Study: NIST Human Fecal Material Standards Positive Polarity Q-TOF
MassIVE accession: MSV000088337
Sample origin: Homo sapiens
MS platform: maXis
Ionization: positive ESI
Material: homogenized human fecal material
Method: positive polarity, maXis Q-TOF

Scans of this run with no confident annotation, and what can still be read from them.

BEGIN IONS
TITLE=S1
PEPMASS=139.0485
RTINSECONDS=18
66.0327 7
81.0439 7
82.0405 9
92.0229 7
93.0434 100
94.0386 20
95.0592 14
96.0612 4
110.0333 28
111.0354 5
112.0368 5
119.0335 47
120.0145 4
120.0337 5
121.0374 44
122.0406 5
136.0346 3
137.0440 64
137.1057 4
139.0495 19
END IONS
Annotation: Likely formula C6H6N2O2 ([M+H]+, ion C6H7N2O2+).

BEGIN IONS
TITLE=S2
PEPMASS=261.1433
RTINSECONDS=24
84.0427 19 C4H6NO+
84.0801 100 C5H10N+
86.0951 82 C5H12N+
100.0200 27
100.0746 12 C5H10NO+
101.0579 12 C5H9O2+
110.0690 24
111.0541 12 C5H7N2O+
122.0684 52
126.0540 17 C6H8NO2+
127.0470 12
128.1051 13 C7H14NO+
129.1006 21 C6H13N2O+
130.0459 12
130.0835 31
132.0994 15 C6H14NO2+
136.0739 33 C8H10NO+
144.0458 23
144.0626 16
144.1010 14 C7H14NO2+
146.0908 79
148.0601 16 C5H10NO4+
156.1019 13
182.1148 12 C10H16NO2+ loss of CH5NO3
200.1008 24
200.1260 47 C10H18NO3+ loss of CH3NO2
218.1116 14
244.1140 12 C11H18NO5+ loss of NH3
END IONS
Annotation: Ion formula probably C11H21N2O5+. Class: Carboxylic acids and derivatives.

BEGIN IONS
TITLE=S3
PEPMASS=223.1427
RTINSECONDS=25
84.0797 38 C5H10N+
96.0428 12 C5H6NO+
107.0553 13
108.0431 38 C6H6NO+
110.0691 16
121.0734 12
122.0575 14 C7H8NO+
123.0902 100 C7H11N2+
124.0411 10
124.0906 12
125.0688 18 C6H9N2O+ loss of C6H10O
129.1005 20 C6H13N2O+ loss of C6H6O
130.0618 12
132.0779 12
134.0599 10
147.0878 10
148.0749 16 C9H10NO+ loss of C3H9NO
149.0748 9
149.1046 10 C9H13N2+ loss of C3H6O2
150.0523 11 C8H8NO2+ loss of C4H11N
160.0987 47 C10H12N2+•
162.0525 11
178.0852 32 C10H12NO2+ loss of C2H7N
180.0986 11 C10H14NO2+ loss of C2H5N
205.0957 33
221.0958 11
221.1278 14
223.1409 13 C12H19N2O2+ (precursor)
END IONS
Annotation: Ion formula probably C12H19N2O2+. This spectrum alone may not be enough to confirm it.

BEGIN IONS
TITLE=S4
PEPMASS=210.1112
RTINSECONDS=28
84.0794 18 C5H10N+
94.0633 6 C6H8N+
103.0531 6 C8H7+
108.0809 6 C7H10N+
109.0751 6
110.0587 100 C6H8NO+
112.0385 11 C5H6NO2+ loss of C6H10O
118.0638 7 C8H8N+ loss of C3H8O3
120.0789 5 C8H10N+ loss of C3H6O3
121.0754 5
123.0419 6 C7H7O2+ loss of C4H9NO
123.0677 5
124.0386 5 C6H6NO2+ loss of C5H10O
125.0685 5
126.0533 18 C6H8NO2+ loss of C5H8O
134.0585 5 C8H8NO+ loss of C3H8O2
135.0906 5
136.0745 5 C8H10NO+ loss of C3H6O2
145.0699 4
146.0602 8
147.0639 5
152.0719 6
162.0889 5 C10H12NO+ loss of CH4O2
164.0679 13 C9H10NO2+ loss of C2H6O
164.1110 4
166.0458 15
194.0778 4 C10H12NO3+ loss of CH4
210.1119 19 C11H16NO3+ (precursor)
END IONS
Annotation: Ion formula probably C11H16NO3+.

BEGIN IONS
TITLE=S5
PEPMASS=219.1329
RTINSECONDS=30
60.0449 6 C2H6NO+
70.0654 10 C4H8N+
72.0798 29 C4H10N+
84.0791 16 C5H10N+
85.0793 6
86.0598 6 C4H8NO+
86.0952 100 C5H12N+
87.1010 12
91.0540 8 C7H7+
115.0523 7
116.0707 7
118.0850 6 C5H12NO2+
119.0460 7
120.0777 7
121.0732 11
122.0575 9 C7H8NO+ loss of C2H11NO3
123.0875 8
128.1049 17 C7H14NO+ loss of C2H5NO3
130.0656 12
132.0426 16
132.0772 9
132.1001 29 C6H14NO2+ loss of C3H5NO2
154.0627 12
158.0587 10
173.1268 17 C8H17N2O2+ loss of CH2O2
174.0911 15
175.0853 6
176.0831 11
END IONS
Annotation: Likely formula C9H18N2O4 ([M+H]+, ion C9H19N2O4+). Class: Carboxylic acids and derivatives.

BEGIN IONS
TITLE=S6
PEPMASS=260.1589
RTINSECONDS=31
70.0638 7 C4H8N+
83.0593 37 C4H7N2+
84.0437 99 C4H6NO+
84.0794 36 C5H10N+
86.0954 100 C5H12N+
87.0991 6
96.0440 10 C5H6NO+
101.0699 6 C4H9N2O+
110.0677 7
119.0471 20 C8H7O+
120.0792 13 C8H10N+
123.0406 26 C5H5N3O+•
129.0643 29 C5H9N2O2+
129.1014 9 C6H13N2O+
130.0494 7 C5H8NO3+
130.0637 6 C9H8N+
130.0827 6
132.1003 43 C6H14NO2+
146.0913 6 C5H12N3O2+
147.0431 8
148.0724 6
152.0680 8 C8H10NO2+
196.0779 8
196.1432 25 C10H18N3O+ loss of CH2O2 + H2O
197.1272 44 C10H17N2O2+ loss of CH5NO2
198.1320 6
242.1493 36
243.1476 8
END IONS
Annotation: [M+H]+ of C11H21N3O4; a weak lead is Gln-Leu, CC(C)CC(NC(=O)C(N)CCC(N)=O)C(=O)O or something close to it. Class: Carboxylic acids and derivatives.
Structure candidates for C11H21N3O4 [M+H]+, most likely first: Gln-Leu, CC(C)CC(NC(=O)C(N)CCC(N)=O)C(=O)O (0.51) | Gln-Ile, CCC(C)C(NC(=O)C(N)CCC(N)=O)C(=O)O (0.05) | something else (0.44)

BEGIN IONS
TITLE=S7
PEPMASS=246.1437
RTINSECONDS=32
70.0279 6 C3H4NO+
70.0648 14 C4H8N+
84.0434 8 C4H6NO+
84.0800 18 C5H10N+
85.0388 14 C3H5N2O+
86.0947 28 C5H12N+
87.0532 10 C3H7N2O+
98.0227 19 C4H4NO2+
100.0737 18 C5H10NO+
101.0580 10 C5H9O2+
110.0223 45 C5H4NO2+
110.0694 7 C5H8N3+
112.0197 8
113.1056 50 C6H13N2+
116.0677 6
124.0360 13
129.1023 8
132.1002 8 C6H14NO2+
141.1005 100 C7H13N2O+
143.1141 7
146.0907 10 C5H12N3O2+
155.1139 16
156.0462 7
166.0856 51 C9H12NO2+ loss of CH8N2O2
184.0415 16
187.1068 14 C8H15N2O3+ loss of C2H5NO
212.0902 13
246.1444 28 C10H20N3O4+ (precursor)
END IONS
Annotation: [M+H]+ of C10H19N3O4; a weak lead is Asn-Leu, CC(C)CC(NC(=O)C(N)CC(N)=O)C(=O)O or something close to it. Class: Carboxylic acids and derivatives.
Structure candidates for C10H19N3O4 [M+H]+, most likely first: Asn-Leu, CC(C)CC(NC(=O)C(N)CC(N)=O)C(=O)O (0.61) | Asparaginyl-Isoleucine, CCC(C)C(NC(=O)C(N)CC(N)=O)C(=O)O (0.04) | something else (0.35)

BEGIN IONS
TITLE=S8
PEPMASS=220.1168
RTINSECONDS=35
70.0273 12 C3H4NO+
85.0645 11 C5H9O+
86.0954 26 C5H12N+
90.0535 37 C3H8NO2+
94.0641 9 C6H8N+
95.0490 40 C6H7O+
96.0803 14 C6H10N+
98.0218 61 C4H4NO2+
103.0516 16
103.0738 9 C5H11O2+
110.0714 11
112.0753 11 C6H10NO+
113.0571 21
116.0324 8 C4H6NO3+
119.0585 9
120.0791 56 C8H10N+
121.0707 10
123.0898 20
124.0746 100 C7H10NO+ loss of C2H8O4
130.0632 19 C9H8N+ loss of H10O5
131.0657 9
132.1031 9
133.0797 9
142.0846 32 C7H12NO2+ loss of C2H6O3
176.1016 9
184.0959 19 C9H14NO3+ loss of 2 H2O
202.1064 14 C9H16NO4+ loss of H2O
218.0795 26
END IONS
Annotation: [M+H]+ of C9H17NO5; best candidate, uncertain: pantothenic acid, CC(C)(CO)C(O)C(=O)NCCC(=O)O.
Structure candidates for C9H17NO5 [M+H]+, most likely first: pantothenic acid, CC(C)(CO)C(O)C(=O)NCCC(=O)O (0.62) | 3-[(3,5-dihydroxy-3-methylpentanoyl)amino]propanoic acid, CC(O)(CCO)CC(=O)NCCC(=O)O (0.08) | 3-[(2,4-dihydroxy-4-methylpentanoyl)amino]propanoic acid, CC(C)(O)CC(O)C(=O)NCCC(=O)O (0.04) | 3-[(2,5-dihydroxy-4-methylpentanoyl)amino]propanoic acid, CC(CO)CC(O)C(=O)NCCC(=O)O (0.04) | something else (0.22)

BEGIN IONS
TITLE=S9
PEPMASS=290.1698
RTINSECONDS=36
70.0641 9 C4H8N+
84.0442 9 C4H6NO+
84.0798 17 C5H10N+
86.0955 100 C5H12N+
102.0530 11 C4H8NO2+
110.0686 13
116.0692 9 C5H10NO2+
120.0784 8 C8H10N+
123.0433 10 C7H7O2+
128.1066 16 C7H14NO+
129.0999 21 C6H13N2O+
130.0618 12
130.0830 8
132.0785 17 C9H10N+
136.0733 9 C8H10NO+
143.1160 47 C7H15N2O+
144.0801 12 C10H10N+
144.1009 27 C7H14NO2+
158.0582 12 C10H8NO+
159.0908 40 C10H11N2+
173.1272 62 C8H17N2O2+
174.1279 10
180.0641 16 C9H10NO3+
190.0965 29 C10H12N3O+
191.1146 22 C11H15N2O+ loss of CH9NO4
226.0723 11
288.1295 10
288.1561 17
END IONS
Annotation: Ion formula probably C12H24N3O5+.
Structure candidates for C12H23N3O5 [M+H]+, most likely first: Gly-Ile-Thr, CCC(C)C(NC(=O)CN)C(=O)NC(C(=O)O)C(C)O (0.23) | something else (0.77)

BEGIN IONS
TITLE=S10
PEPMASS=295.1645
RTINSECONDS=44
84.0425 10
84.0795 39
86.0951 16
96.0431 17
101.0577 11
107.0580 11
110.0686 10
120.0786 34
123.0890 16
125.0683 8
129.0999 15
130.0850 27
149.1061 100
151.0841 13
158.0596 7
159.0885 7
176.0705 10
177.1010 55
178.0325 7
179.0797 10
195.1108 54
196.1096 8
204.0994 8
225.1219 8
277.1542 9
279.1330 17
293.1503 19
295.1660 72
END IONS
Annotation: Losses from the precursor: C6H10O4 to 149.1061. Ranked ion formulas (unconfirmed): C15H23N2O4+ 0.88. If right, neutral C15H22N2O4, [M+H]+. Under C15H23N2O4+: fragment formulas: 279.1330 C14H19N2O4+, 225.1219 C11H17N2O3+, 204.0994 C12H14NO2+, 196.1096 C14H14N+, 195.1108 C10H15N2O2+, 179.0797 C9H11N2O2+, 177.1010 C10H13N2O+, 158.0596 C10H8NO+, 151.0841 C8H11N2O+, 149.1061 C9H13N2+, 130.0850 C6H12NO2+, 129.0999 C6H13N2O+, 120.0786 C8H10N+, 107.0580 C6H7N2+, 101.0577 C5H9O2+, 96.0431 C5H6NO+, 86.0951 C5H12N+, 84.0795 C5H10N+, 84.0425 C4H6NO+.

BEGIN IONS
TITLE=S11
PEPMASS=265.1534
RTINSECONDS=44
84.0804 4
101.0587 6 C5H9O2+
107.0468 4 C7H7O+
120.0783 11 C8H10N+
121.0749 4
122.0687 22
123.0533 3
123.0900 13 C7H11N2+
124.0636 3
129.1018 3
144.0477 5
146.0959 6 C10H12N+
147.0910 4 C9H11N2+
151.0851 3
152.0816 3
159.0920 4
163.0841 10 C9H11N2O+
165.1012 100 C9H13N2O+
166.1020 8
167.1163 3
173.1042 4
174.1052 3
198.0848 5
202.0964 3
203.0814 4
263.1404 8
265.1541 85 C14H21N2O3+ (precursor)
END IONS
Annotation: Ion formula probably C14H21N2O3+. This spectrum alone may not be enough to confirm it.

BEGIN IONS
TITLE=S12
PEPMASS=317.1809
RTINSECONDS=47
84.0796 21 C5H10N+
86.0945 52 C5H12N+
110.0702 18 C5H8N3+
112.1100 12 C7H14N+
115.0503 11
116.0698 31 C5H10NO2+
120.0796 10 C8H10N+
124.0363 17
129.1002 28 C6H13N2O+
132.0998 16 C6H14NO2+
141.0649 20 C6H9N2O2+
143.1177 11
149.0589 12 C9H9O2+
156.0757 17 C6H10N3O2+
158.0896 15 C6H12N3O2+
166.0848 10 C9H12NO2+
173.1261 11 C8H17N2O2+
187.1062 10 C8H15N2O3+
197.1268 11 C10H17N2O2+
198.0844 13 C8H12N3O3+
212.0909 11 C10H14NO4+
215.1365 21 C10H19N2O3+
237.1204 15 C12H17N2O3+ loss of CH8N2O2
269.1575 12 C12H21N4O3+ loss of CH4O2
288.1367 10
297.1780 11
301.1191 15
315.1892 100
END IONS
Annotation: Likely formula C13H24N4O5 ([M+H]+, ion C13H25N4O5+). This scan alone may not settle the call.

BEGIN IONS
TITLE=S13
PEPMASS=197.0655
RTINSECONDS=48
80.0478 3
84.0793 9
91.0527 7
96.0438 5 C5H6NO+
109.0700 4
110.0631 4
112.0480 3
115.0519 4
119.0571 3
124.0730 7
136.0698 4
140.0432 100 C5H6N3O2+ loss of C2H3NO
141.0444 4
150.0883 3
152.0710 7
154.0768 4
182.0428 21 C6H6N4O3+•
197.0659 14 C7H9N4O3+ (precursor)
END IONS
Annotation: [M+H]+ of C7H8N4O3; best candidate, uncertain: 1,7-dimethyluric acid, Cn1c(=O)[nH]c2[nH]c(=O)n(C)c2c1=O. Class: Imidazopyrimidines.
Structure candidates for C7H8N4O3 [M+H]+, most likely first: 1,7-dimethyluric acid, Cn1c(=O)[nH]c2[nH]c(=O)n(C)c2c1=O (0.56) | 6,8-dihydroxy-3,7-dimethylpurin-2-one, Cn1c(=O)[nH]c(=O)c2c1[nH]c(=O)n2C (0.03) | something else (0.41)

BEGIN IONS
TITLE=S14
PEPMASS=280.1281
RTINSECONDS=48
84.0803 29 C5H10N+
87.0532 11 C3H7N2O+
91.0541 40 C7H7+
103.0539 17 C8H7+
110.0701 23 C5H8N3+
119.0478 19 C8H7O+
120.0792 100 C8H10N+
123.0422 14 C7H7O2+
124.0847 11 C6H10N3+
129.0995 11
130.0643 15 C9H8N+
130.0840 11 C6H12NO2+
131.0465 17 C7H5N3+•
135.0915 12 C8H11N2+
136.0738 51 C8H10NO+
137.0686 12 C7H9N2O+
144.0821 11
154.0641 11 C11H8N+
156.1006 15 C8H14NO2+
157.0635 13 C11H9O+
172.0728 28 C11H10NO+
175.0852 68 C10H11N2O+
177.1000 13 C10H13N2O+
182.0584 36 C12H8NO+ loss of CH10N2O3
183.0737 14 C8H11N2O3+ loss of C5H7NO
200.0695 65 C12H10NO2+ loss of CH8N2O2
221.0915 11
265.1138 12
END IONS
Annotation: [M+H]+ of C13H17N3O4; a weak lead is asparaginyl-phenylalanine, NC(=O)CC(N)C(=O)NC(Cc1ccccc1)C(=O)O or something close to it. Class: Carboxylic acids and derivatives.
Structure candidates for C13H17N3O4 [M+H]+, most likely first: asparaginyl-phenylalanine, NC(=O)CC(N)C(=O)NC(Cc1ccccc1)C(=O)O (0.53) | something else (0.47)

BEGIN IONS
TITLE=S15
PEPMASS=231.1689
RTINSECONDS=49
69.0686 5 C5H9+
70.0645 34 C4H8N+
72.0798 100 C4H10N+
73.0852 4
74.0595 6 C3H8NO+
84.0801 10 C5H10N+
86.0953 91 C5H12N+
116.0693 52 C5H10NO2+
117.0711 4
129.1005 3
132.1014 12 C6H14NO2+ loss of C5H9NO
138.0878 4
139.1219 9 C8H15N2+ loss of C3H8O3
184.0988 3
185.0710 3
END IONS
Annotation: [M+H]+ of C11H22N2O3; a weak lead is H-Ile-Val-OH, CCC(C)C(N)C(=O)NC(C(=O)O)C(C)C or something close to it. Class: Carboxylic acids and derivatives.
Structure candidates for C11H22N2O3 [M+H]+, most likely first: H-Ile-Val-OH, CCC(C)C(N)C(=O)NC(C(=O)O)C(C)C (0.11) | Leucylvaline, CC(C)CC(N)C(=O)NC(C(=O)O)C(C)C (0.09) | something else (0.80)
